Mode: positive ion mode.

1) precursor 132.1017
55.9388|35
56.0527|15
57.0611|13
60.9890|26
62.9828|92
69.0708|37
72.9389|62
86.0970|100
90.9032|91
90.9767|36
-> Tentatively Isoleucine, CCC(C)C(N)C(=O)O or a related isomer (C6H13NO2, [M+H]+). Much of the strong signal is not assigned to this ion. tR 21.6 min.

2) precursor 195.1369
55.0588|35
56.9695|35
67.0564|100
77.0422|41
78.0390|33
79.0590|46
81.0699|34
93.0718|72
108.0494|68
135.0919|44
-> Tentative composition C12H19O2+. Much of the strong signal is not assigned to this ion. tR 21.6 min.

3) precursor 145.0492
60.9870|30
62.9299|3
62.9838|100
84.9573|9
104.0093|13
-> Tentative composition C6H9O4+. The call may need more than this one scan. Much of the strong signal is not assigned to this ion. tR 21.6 min.

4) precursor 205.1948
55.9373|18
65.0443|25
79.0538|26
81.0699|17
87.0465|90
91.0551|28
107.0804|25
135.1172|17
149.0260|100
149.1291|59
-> Tentative composition C15H25+. Much of the strong signal is not assigned to this ion. tR 21.7 min.

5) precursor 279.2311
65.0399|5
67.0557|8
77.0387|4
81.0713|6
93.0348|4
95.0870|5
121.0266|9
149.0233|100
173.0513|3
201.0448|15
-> Ion formula C18H31O2+; adduct and structure open. This scan alone may not settle the call. Much of the strong signal is not assigned to this ion. tR 21.7 min.

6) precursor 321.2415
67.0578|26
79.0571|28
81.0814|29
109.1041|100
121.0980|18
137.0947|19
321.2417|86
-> Ion formula C20H33O3+; adduct and structure open. This scan alone may not settle the call. tR 21.8 min.

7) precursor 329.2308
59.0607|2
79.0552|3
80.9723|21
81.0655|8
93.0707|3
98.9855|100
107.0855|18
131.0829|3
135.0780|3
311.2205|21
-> Tentative composition C18H33O5+. Another ion of the same compound would help confirm this. Much of the strong signal is not assigned to this ion. tR 21.8 min.

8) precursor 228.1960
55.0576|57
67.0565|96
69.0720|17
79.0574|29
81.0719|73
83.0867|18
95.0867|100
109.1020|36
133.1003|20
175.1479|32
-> Ion formula C13H26NO2+; adduct and structure open. Much of the strong signal is not assigned to this ion. tR 21.8 min.

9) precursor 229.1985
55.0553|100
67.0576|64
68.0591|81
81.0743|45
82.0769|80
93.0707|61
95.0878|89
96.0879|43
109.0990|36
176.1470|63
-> Ion formula C13H26NO2+; adduct and structure open. What was isolated is the M+1 isotope of that ion. tR 21.8 min.

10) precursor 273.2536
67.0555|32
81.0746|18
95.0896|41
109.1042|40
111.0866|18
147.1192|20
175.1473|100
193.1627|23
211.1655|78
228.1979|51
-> Precursor loses C2H7N to 228.1979. tR 21.8 min.

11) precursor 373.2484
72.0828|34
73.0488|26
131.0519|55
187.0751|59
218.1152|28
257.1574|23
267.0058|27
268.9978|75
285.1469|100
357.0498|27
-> No annotation. tR 21.8 min.

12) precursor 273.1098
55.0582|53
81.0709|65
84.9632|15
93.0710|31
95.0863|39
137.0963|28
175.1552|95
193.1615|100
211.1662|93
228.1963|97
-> Small ions: 95.0863 C7H11+, 93.0710 C7H9+, 81.0709 C6H9+. tR 21.9 min.

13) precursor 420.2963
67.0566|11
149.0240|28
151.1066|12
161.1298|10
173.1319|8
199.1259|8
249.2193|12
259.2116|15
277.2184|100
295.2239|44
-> No confident match or formula. tR 21.9 min.

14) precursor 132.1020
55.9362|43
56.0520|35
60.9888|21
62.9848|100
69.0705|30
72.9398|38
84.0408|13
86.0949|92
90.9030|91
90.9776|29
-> Ion formula C6H14NO2+; adduct and structure open. Much of the strong signal is not assigned to this ion. tR 21.9 min.

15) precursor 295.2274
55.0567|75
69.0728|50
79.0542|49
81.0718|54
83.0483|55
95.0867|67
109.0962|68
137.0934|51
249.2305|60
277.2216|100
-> Small ions: 95.0867 C7H11+, 79.0542 C6H7+. tR 22.0 min.

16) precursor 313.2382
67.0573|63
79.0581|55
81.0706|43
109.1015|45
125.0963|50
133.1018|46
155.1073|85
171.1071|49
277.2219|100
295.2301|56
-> Tentative composition C18H33O4+. This scan alone may not settle the call. Much of the strong signal is not assigned to this ion. tR 22.0 min.

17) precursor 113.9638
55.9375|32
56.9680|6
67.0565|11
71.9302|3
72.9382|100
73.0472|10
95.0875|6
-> Reads as inorganic or metal-containing ion. tR 22.0 min.

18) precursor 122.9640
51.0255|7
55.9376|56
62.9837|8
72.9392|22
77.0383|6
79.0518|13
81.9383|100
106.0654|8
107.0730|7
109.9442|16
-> Reads as inorganic or metal-containing ion. tR 22.0 min.

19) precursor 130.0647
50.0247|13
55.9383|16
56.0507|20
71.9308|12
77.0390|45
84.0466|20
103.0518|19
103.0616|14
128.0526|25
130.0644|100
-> Tentative composition C9H8N+. tR 22.0 min.

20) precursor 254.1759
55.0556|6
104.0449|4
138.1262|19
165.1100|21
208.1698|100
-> Tentative formulas, best first: C14H24NO3+, score 0.17. tR 22.0 min.

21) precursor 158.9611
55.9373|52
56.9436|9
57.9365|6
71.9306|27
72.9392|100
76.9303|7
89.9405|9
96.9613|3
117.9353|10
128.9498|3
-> Reads as inorganic or metal-containing ion. tR 22.0 min.

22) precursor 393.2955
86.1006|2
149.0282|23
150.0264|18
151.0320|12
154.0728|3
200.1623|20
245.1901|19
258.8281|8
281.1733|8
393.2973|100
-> Tentative composition C22H42NaO4+. tR 22.0 min.

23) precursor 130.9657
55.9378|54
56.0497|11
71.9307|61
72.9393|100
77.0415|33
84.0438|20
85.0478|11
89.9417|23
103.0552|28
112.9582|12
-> Reads as inorganic or metal-containing ion. tR 22.0 min.

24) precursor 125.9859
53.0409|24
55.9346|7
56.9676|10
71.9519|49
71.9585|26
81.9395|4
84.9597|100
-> Reads as inorganic or metal-containing ion. tR 22.1 min.

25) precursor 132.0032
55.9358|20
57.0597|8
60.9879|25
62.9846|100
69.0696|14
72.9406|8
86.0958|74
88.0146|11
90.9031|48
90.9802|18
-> Reads as inorganic or metal-containing ion. tR 22.1 min.

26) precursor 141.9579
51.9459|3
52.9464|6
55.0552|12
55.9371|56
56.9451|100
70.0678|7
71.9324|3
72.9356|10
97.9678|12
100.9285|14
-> Reads as inorganic or metal-containing ion. tR 22.1 min.

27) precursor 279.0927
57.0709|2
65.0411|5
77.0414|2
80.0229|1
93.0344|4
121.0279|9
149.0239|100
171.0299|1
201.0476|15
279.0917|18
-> Ion formula C18H16OP+; adduct and structure open. Much of the strong signal is not assigned to this ion. tR 22.1 min.

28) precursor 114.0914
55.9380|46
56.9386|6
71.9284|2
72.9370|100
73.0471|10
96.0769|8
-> Tentative composition C6H12NO+. Another ion of the same compound would help confirm this. Much of the strong signal is not assigned to this ion. tR 22.1 min.

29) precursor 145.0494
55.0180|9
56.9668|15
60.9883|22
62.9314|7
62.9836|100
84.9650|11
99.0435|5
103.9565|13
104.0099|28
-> Ion formula C6H9O4+; adduct and structure open. Much of the strong signal is not assigned to this ion. tR 22.1 min.

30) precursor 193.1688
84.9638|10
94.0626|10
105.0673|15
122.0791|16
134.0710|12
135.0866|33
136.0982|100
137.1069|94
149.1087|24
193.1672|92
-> Precursor loses C4H8 to 137.1069. Small ions: 137.1069 C8H13N2+. tR 22.1 min.

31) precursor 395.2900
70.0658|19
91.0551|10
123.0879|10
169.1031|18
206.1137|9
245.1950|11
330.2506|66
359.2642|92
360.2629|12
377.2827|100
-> C22H39N2O4+; most likely C22H38N2O4 as [M+H]+. No structure assigned. tR 22.1 min.
Peaks:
377.2827 C22H37N2O3+ loss of H2O
91.0551 C7H7+
70.0658 C4H8N+

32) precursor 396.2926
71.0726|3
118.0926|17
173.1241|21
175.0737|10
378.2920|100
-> Tentative composition C22H39N2O4+. What was isolated is the M+1 isotope of that ion. tR 22.1 min.

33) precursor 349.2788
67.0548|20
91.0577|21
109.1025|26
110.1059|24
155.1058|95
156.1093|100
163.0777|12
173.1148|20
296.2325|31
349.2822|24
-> Small ions: 109.1025 C8H13+, 67.0548 C5H7+. tR 22.2 min.

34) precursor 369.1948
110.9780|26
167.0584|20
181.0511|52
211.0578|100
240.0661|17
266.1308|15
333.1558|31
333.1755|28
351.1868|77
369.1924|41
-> Precursor loses H2O to 351.1868, 2 H2O to 333.1755. Tentative formulas, best first: C17H29N4O3S+, score 0.11. tR 22.2 min.

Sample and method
Source given for the study: vinegar
Acquired on: Agilent 5977B,  TripleTOF5600
Material: commercial vinegar
Title: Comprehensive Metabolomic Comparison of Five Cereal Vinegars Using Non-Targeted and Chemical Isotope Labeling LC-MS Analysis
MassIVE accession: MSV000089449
